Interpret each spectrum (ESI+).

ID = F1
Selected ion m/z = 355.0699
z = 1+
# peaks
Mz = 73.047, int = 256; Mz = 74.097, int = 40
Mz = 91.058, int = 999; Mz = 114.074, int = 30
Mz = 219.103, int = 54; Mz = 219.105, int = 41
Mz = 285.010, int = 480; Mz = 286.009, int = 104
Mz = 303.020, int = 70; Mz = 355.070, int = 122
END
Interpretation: Likely siloxane background ion. It comes off at 5.7 min.

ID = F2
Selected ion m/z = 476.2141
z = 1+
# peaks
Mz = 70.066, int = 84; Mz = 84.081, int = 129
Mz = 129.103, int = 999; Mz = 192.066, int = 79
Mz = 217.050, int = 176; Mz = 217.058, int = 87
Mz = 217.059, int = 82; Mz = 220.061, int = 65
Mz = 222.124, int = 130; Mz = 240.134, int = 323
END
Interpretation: Best ion formula, uncertain: C22H30N5O7+. It comes off at 6.1 min.

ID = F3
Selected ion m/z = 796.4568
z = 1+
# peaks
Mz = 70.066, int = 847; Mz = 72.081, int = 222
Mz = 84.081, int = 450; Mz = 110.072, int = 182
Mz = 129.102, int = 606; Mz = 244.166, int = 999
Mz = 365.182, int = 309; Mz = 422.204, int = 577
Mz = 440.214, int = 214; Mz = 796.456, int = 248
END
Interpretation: Fragments with one fitting formula: 129.102 C6H13N2O+, 110.072 C5H8N3+, 84.081 C5H10N+, 72.081 C4H10N+, 70.066 C4H8N+. It comes off at 8.4 min.

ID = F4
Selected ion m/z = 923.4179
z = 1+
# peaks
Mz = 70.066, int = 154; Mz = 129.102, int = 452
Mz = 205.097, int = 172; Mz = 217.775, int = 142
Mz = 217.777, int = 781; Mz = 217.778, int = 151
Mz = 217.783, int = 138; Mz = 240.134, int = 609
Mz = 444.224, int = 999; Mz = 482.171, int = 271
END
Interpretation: Fragments with one fitting formula: 129.102 C6H13N2O+, 70.066 C4H8N+. It comes off at 8.7 min.

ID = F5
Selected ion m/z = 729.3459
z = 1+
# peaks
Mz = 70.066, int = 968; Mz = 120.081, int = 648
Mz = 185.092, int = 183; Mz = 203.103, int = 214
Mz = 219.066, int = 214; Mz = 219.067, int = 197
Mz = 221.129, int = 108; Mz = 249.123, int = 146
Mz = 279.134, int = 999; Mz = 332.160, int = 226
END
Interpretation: Fragments with one fitting formula: 120.081 C8H10N+, 70.066 C4H8N+. It comes off at 10.8 min.

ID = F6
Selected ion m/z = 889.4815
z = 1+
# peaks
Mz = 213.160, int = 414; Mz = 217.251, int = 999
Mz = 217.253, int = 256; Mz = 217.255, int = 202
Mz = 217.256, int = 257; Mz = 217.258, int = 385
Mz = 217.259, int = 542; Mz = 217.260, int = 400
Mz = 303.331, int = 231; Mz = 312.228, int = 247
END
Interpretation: Best ion formula, uncertain: C38H69N10O12S+. A better scan would help confirm this. Some main peaks are unassigned, so the spectrum may be mixed. It comes off at 11.0 min.

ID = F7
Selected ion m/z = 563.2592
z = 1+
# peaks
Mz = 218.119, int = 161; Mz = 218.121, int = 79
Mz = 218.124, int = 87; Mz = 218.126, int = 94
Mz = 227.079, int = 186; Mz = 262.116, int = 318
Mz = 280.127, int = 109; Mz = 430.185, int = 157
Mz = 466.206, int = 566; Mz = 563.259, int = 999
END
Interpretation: Assigned ions: 466.206 C22H29N5NaO5+, 430.185 C22H25N5NaO3+, 218.126 C7H16N5O3+, 218.119 C13H16NO2+. Best ion formula, uncertain: C27H36N6NaO6+. It comes off at 11.0 min.

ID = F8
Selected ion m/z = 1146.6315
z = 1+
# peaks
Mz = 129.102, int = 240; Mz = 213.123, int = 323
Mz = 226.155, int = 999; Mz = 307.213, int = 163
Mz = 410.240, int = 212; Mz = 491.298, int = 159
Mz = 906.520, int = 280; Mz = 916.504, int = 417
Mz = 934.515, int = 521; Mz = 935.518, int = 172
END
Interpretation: Peaks explained: 226.155 C11H20N3O2+, 213.123 C10H17N2O3+, 129.102 C6H13N2O+. Ion C56H84N13O13+, likely [M+H]+ of C56H83N13O13; structure open. It comes off at 11.6 min.

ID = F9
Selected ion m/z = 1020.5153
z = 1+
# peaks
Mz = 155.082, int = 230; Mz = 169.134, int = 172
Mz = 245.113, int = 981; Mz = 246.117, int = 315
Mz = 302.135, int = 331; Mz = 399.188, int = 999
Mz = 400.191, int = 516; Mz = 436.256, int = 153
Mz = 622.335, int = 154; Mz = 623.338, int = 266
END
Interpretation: Unassigned. It comes off at 13.3 min.

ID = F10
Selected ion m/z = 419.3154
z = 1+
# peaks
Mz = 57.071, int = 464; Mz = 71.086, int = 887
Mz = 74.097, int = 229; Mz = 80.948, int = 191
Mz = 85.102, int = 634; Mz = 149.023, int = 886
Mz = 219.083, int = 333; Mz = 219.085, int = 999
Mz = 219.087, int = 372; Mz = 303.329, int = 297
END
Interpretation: Fragments with one fitting formula: 85.102 C6H13+, 74.097 C4H12N+, 71.086 C5H11+, 57.071 C4H9+. It comes off at 15.2 min.

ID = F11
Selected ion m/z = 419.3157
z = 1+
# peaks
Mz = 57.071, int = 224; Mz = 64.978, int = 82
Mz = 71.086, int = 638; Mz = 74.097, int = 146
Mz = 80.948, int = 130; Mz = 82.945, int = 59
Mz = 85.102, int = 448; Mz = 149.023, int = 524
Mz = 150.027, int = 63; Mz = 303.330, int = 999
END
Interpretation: Ion C26H43O4+, likely [M+H]+ of C26H42O4; structure open. Class: Benzene and substituted derivatives. It comes off at 22.8 min.
Chance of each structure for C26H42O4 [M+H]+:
- Diisononyl phthalate, CC(C)CCCCCCOC(=O)c1ccccc1C(=O)OCCCCCCC(C)C 0.25
- Maxacalcitol, C=C1C(=CC=C2CCCC3(C)C2CCC3C(C)OCCC(C)(C)O)CC(O)CC1O 0.18
- Bis(3,5,5-trimethylhexyl) phthalate, CC(CCOC(=O)c1ccccc1C(=O)OCCC(C)CC(C)(C)C)CC(C)(C)C 0.07
- CC(C)CCCCCCCOC(=O)c1ccccc1C(=O)OCCCCCC(C)C 0.05
- bis(3,3,5-trimethylhexyl) benzene-1,2-dicarboxylate, CC(C)CC(C)(C)CCOC(=O)c1ccccc1C(=O)OCCC(C)(C)CC(C)C 0.03
- not listed 0.42

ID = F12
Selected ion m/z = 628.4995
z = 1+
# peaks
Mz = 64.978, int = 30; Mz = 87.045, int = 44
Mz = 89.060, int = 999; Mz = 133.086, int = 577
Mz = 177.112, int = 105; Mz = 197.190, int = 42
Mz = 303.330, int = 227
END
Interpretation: Tentatively CCCCCCCCCCCCCCOCCOCCOCCOCCOCCOCCOCCOCCOCCO or a related isomer (C32H66O10, [M+NH4]+). It comes off at 29.8 min.
Chance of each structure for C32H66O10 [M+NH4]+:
- CCCCCCCCCCCCCCOCCOCCOCCOCCOCCOCCOCCOCCOCCO 0.64
- not listed 0.36

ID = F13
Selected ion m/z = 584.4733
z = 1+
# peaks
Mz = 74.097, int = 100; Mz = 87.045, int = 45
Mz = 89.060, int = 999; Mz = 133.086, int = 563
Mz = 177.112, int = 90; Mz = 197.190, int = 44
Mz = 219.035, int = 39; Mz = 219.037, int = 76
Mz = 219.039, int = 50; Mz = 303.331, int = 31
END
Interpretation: Tentatively CCCCCCCCCCCCCCOCCOCCOCCOCCOCCOCCOCCOCCO or a related isomer (C30H62O9, [M+NH4]+). It comes off at 30.1 min.
Chance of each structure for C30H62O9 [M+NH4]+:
- CCCCCCCCCCCCCCOCCOCCOCCOCCOCCOCCOCCOCCO 0.58
- not listed 0.42

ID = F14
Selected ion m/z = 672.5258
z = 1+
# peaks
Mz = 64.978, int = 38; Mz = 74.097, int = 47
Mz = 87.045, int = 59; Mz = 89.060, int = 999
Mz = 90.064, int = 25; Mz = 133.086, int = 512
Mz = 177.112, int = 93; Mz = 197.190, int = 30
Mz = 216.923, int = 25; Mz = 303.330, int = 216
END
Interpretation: Fragments: 177.112 C8H17O4+, 133.086 C6H13O3+, 89.060 C4H9O2+. Ion C34H74NO11+, likely [M+NH4]+ of C34H70O11; structure open. Class: Organooxygen compounds. It comes off at 30.1 min.
Chance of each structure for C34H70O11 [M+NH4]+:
- CCCCCCCCCCCCCCOCCOCCOCCOCCOCCOCCOCCOCCOCCOCCO 0.28
- CCCCCCCCCCCCC(C)OCCOCCOCCOCCOCCOCCOCCOCCOCCOCCO (in silico) 0.05
- not listed 0.67

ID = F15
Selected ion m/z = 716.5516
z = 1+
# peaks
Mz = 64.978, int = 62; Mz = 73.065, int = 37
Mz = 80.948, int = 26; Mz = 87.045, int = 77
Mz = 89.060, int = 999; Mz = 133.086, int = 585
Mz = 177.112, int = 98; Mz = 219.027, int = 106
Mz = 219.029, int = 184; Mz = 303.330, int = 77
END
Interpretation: Tentatively CCCCCCCCCCCCCCOCCOCCOCCOCCOCCOCCOCCOCCOCCOCCOCCO or a related isomer (C36H74O12, [M+NH4]+). Class: Organooxygen compounds. It comes off at 30.3 min.
Chance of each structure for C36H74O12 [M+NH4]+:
- CCCCCCCCCCCCCCOCCOCCOCCOCCOCCOCCOCCOCCOCCOCCOCCO 0.58
- not listed 0.42

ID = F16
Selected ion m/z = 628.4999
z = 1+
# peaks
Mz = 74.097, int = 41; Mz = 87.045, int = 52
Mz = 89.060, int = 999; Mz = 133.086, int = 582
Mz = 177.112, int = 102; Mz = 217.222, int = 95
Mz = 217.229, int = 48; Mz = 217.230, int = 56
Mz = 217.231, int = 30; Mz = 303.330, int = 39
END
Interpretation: Fragment formulas: 133.086 C6H13O3+, 89.060 C4H9O2+. Tentatively CCCCCCCCCCCCCCOCCOCCOCCOCCOCCOCCOCCOCCOCCO or a related isomer (C32H66O10, [M+NH4]+). It comes off at 30.4 min.
Chance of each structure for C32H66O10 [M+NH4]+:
- CCCCCCCCCCCCCCOCCOCCOCCOCCOCCOCCOCCOCCOCCO 0.63
- not listed 0.37

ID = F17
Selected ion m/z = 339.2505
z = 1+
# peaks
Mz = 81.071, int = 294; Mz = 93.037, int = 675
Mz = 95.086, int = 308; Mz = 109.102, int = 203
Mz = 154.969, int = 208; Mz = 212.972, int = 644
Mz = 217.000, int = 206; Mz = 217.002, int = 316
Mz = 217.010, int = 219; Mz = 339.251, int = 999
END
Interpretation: Fragments with one fitting formula: 109.102 C8H13+, 95.086 C7H11+, 81.071 C6H9+. It comes off at 30.5 min.

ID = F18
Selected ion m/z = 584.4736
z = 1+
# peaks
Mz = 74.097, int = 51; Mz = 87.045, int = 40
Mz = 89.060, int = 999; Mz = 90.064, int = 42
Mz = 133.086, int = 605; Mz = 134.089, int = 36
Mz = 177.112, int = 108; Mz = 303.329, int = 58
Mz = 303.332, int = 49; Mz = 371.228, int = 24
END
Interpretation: Peaks explained: 177.112 C8H17O4+, 133.086 C6H13O3+, 89.060 C4H9O2+, 87.045 C4H7O2+. Tentatively CCCCCCCCCCCCCCOCCOCCOCCOCCOCCOCCOCCOCCO or a related isomer (C30H62O9, [M+NH4]+). Class: Organooxygen compounds. It comes off at 30.5 min.
Chance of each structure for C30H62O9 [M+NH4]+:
- CCCCCCCCCCCCCCOCCOCCOCCOCCOCCOCCOCCOCCO 0.59
- not listed 0.41

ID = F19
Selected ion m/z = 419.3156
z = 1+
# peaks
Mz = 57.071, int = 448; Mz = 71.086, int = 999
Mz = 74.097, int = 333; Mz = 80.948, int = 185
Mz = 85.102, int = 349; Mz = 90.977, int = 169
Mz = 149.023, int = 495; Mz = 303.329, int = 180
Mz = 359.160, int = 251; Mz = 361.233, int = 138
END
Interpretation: Tentatively Maxacalcitol, C=C1C(=CC=C2CCCC3(C)C2CCC3C(C)OCCC(C)(C)O)CC(O)CC1O (C26H42O4, [M+H]+). It comes off at 30.6 min.
Chance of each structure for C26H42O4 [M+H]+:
- Maxacalcitol, C=C1C(=CC=C2CCCC3(C)C2CCC3C(C)OCCC(C)(C)O)CC(O)CC1O 0.58
- Diisononyl phthalate, CC(C)CCCCCCOC(=O)c1ccccc1C(=O)OCCCCCCC(C)C 0.10
- Dinonyl phthalate, CCCCCCCCCOC(=O)c1ccccc1C(=O)OCCCCCCCCC 0.03
- not listed 0.29

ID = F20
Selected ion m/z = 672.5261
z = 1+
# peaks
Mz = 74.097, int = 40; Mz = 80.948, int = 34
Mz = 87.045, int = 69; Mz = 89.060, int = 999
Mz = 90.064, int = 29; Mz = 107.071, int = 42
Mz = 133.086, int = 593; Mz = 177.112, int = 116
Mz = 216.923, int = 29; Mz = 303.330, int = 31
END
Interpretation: Likely CCCCCCCCCCCCCCOCCOCCOCCOCCOCCOCCOCCOCCOCCOCCO or a close isomer (C34H70O11, [M+NH4]+). It comes off at 30.7 min.
Chance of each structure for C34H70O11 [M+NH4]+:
- CCCCCCCCCCCCCCOCCOCCOCCOCCOCCOCCOCCOCCOCCOCCO 0.73
- not listed 0.27

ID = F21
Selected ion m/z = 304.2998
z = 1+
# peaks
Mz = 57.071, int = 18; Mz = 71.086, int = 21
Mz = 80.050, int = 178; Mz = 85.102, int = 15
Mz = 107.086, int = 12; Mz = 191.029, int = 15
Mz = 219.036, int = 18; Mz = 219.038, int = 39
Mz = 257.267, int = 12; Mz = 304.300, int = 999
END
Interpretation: Fragments: 80.050 C5H6N+, 71.086 C5H11+. Tentatively Cetylpyridinium, CCCCCCCCCCCCCCCC[n+]1ccccc1 or a related isomer (C21H38N, [M]+). It comes off at 30.7 min.
Chance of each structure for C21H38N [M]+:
- Cetylpyridinium, CCCCCCCCCCCCCCCC[n+]1ccccc1 0.42
- not listed 0.58

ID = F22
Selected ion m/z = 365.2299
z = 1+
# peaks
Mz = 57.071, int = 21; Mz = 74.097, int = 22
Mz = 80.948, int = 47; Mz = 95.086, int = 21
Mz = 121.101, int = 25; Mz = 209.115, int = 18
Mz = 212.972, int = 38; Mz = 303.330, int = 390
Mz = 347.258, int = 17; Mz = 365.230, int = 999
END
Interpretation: Fragments with one fitting formula: 121.101 C9H13+, 95.086 C7H11+, 74.097 C4H12N+, 57.071 C4H9+. It comes off at 30.8 min.

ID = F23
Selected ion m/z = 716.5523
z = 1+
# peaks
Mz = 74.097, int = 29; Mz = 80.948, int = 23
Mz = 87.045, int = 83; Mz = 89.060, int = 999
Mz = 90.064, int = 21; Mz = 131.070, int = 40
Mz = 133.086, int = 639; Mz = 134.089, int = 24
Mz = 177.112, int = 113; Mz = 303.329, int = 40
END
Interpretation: Assigned ions: 177.112 C8H17O4+, 133.086 C6H13O3+, 89.060 C4H9O2+, 87.045 C4H7O2+. Ion C36H78NO12+, likely [M+NH4]+ of C36H74O12; structure open. Class: Organooxygen compounds. It comes off at 30.8 min.
Chance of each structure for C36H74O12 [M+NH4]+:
- CCCCCCCCCCCCCCOCCOCCOCCOCCOCCOCCOCCOCCOCCOCCOCCO 0.46
- not listed 0.54

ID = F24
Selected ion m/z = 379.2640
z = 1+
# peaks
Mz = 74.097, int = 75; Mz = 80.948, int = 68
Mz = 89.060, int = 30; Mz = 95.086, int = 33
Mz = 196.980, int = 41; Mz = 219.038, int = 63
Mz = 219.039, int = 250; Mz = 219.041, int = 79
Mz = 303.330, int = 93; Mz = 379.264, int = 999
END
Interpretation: Fragments with one fitting formula: 95.086 C7H11+, 89.060 C4H9O2+, 74.097 C4H12N+. It comes off at 30.8 min.

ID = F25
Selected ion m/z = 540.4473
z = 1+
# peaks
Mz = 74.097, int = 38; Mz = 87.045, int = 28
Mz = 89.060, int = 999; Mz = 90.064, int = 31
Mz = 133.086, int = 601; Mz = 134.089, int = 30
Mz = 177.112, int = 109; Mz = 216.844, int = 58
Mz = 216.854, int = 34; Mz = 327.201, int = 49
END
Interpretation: Tentatively CCCCCCCCCCCCCCOCCOCCOCCOCCOCCOCCOCCO or a related isomer (C28H58O8, [M+NH4]+). It comes off at 30.8 min.
Chance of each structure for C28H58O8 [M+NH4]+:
- CCCCCCCCCCCCCCOCCOCCOCCOCCOCCOCCOCCO 0.58
- not listed 0.42

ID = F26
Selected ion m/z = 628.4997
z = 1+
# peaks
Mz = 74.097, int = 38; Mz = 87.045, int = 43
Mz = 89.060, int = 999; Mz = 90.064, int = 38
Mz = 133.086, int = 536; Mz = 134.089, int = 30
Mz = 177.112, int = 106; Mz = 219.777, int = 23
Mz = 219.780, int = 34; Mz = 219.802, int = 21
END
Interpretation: Tentatively CCCCCCCCCCCCCCOCCOCCOCCOCCOCCOCCOCCOCCOCCO or a related isomer (C32H66O10, [M+NH4]+). It comes off at 30.9 min.
Chance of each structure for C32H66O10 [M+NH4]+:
- CCCCCCCCCCCCCCOCCOCCOCCOCCOCCOCCOCCOCCOCCO 0.65
- not listed 0.35

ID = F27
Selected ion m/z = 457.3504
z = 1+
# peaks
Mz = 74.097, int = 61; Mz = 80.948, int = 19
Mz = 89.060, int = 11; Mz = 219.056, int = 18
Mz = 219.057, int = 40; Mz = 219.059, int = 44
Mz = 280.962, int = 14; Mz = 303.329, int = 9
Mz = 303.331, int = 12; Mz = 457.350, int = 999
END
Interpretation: Best ion formula, uncertain: C24H50NaO6+. Another ion of the same compound would help confirm this. It comes off at 30.9 min.

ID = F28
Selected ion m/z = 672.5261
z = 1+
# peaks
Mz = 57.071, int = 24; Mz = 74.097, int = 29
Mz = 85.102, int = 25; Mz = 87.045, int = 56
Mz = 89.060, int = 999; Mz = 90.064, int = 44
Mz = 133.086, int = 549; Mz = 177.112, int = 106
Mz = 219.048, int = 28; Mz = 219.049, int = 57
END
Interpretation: Likely CCCCCCCCCCCCCCOCCOCCOCCOCCOCCOCCOCCOCCOCCOCCO or a close isomer (C34H70O11, [M+NH4]+). It comes off at 31.0 min.
Chance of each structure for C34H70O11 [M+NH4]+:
- CCCCCCCCCCCCCCOCCOCCOCCOCCOCCOCCOCCOCCOCCOCCO 0.73
- not listed 0.27

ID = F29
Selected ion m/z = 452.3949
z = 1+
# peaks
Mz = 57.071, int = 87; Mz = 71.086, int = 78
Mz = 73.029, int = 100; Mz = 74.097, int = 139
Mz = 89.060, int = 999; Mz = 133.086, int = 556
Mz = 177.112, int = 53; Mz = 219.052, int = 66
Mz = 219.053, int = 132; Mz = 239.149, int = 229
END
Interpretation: Tentatively CCCCCCCCCCCCCCOCCOCCOCCOCCOCCO or a related isomer (C24H50O6, [M+NH4]+). Class: Organooxygen compounds. It comes off at 31.0 min.
Chance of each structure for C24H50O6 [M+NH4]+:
- CCCCCCCCCCCCCCOCCOCCOCCOCCOCCO 0.52
- not listed 0.48

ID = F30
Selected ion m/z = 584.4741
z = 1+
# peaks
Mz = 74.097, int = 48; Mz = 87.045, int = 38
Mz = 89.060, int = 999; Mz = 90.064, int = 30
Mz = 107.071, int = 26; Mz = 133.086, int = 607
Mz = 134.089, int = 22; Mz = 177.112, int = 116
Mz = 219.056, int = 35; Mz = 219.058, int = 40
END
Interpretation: Tentatively CCCCCCCCCCCCCCOCCOCCOCCOCCOCCOCCOCCOCCO or a related isomer (C30H62O9, [M+NH4]+). It comes off at 31.1 min.
Chance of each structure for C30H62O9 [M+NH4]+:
- CCCCCCCCCCCCCCOCCOCCOCCOCCOCCOCCOCCOCCO 0.35
- not listed 0.65

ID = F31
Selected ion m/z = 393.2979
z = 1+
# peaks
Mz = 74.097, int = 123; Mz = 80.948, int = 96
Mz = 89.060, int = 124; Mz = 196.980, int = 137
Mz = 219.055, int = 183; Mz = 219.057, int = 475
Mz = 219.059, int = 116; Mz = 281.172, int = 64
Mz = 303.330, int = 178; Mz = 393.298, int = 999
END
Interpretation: Best ion formula, uncertain: C22H42NaO4+. This spectrum alone may not be enough to confirm it. It comes off at 31.1 min.

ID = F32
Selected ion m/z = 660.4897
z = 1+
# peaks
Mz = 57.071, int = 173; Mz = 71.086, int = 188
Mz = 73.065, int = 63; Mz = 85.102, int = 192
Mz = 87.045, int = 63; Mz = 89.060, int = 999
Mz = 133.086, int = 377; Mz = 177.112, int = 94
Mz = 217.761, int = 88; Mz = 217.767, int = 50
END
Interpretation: Fragments: 177.112 C8H17O4+, 133.086 C6H13O3+, 89.060 C4H9O2+, 85.102 C6H13+, 71.086 C5H11+, 57.071 C4H9+. Tentatively CCCCCCCCCCOCCOCCOCCOCCOCCOCCOCCOCCOCCOCCOCCO or a related isomer (C32H66O12, [M+NH4]+). It comes off at 31.2 min.
Chance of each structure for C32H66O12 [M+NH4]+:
- CCCCCCCCCCOCCOCCOCCOCCOCCOCCOCCOCCOCCOCCOCCO 0.60
- not listed 0.40

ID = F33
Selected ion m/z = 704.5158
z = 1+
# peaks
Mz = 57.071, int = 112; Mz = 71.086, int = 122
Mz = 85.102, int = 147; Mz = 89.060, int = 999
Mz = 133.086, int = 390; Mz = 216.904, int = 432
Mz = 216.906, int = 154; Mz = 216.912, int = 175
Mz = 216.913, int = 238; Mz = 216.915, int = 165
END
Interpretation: Fragment formulas: 133.086 C6H13O3+, 89.060 C4H9O2+, 85.102 C6H13+, 71.086 C5H11+, 57.071 C4H9+. Ion C34H74NO13+, likely [M+NH4]+ of C34H70O13; structure open. It comes off at 31.3 min.
Chance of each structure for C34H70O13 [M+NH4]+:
- CCCCCCCCCCOCCOCCOCCOCCOCCOCCOCCOCCOCCOCCOCCOCCO 0.38
- CCCCCCOCCOCCOCCOCCOCCOCCOCCOCCOCCOCCOCCOCCOCCCC 0.03
- not listed 0.59

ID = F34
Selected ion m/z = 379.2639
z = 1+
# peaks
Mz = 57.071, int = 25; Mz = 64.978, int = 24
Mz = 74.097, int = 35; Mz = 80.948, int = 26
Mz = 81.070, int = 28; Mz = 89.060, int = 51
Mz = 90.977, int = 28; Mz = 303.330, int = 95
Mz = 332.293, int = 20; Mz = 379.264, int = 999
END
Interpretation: Fragments with one fitting formula: 89.060 C4H9O2+, 81.070 C6H9+, 74.097 C4H12N+, 57.071 C4H9+. It comes off at 31.4 min.

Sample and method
Organism or sample type: Vipera
Mass spectrometer: Q Exactive HF
Preparation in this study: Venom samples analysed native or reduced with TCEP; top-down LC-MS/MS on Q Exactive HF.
Sample: treatment: native (not reduced); material: venom
Study: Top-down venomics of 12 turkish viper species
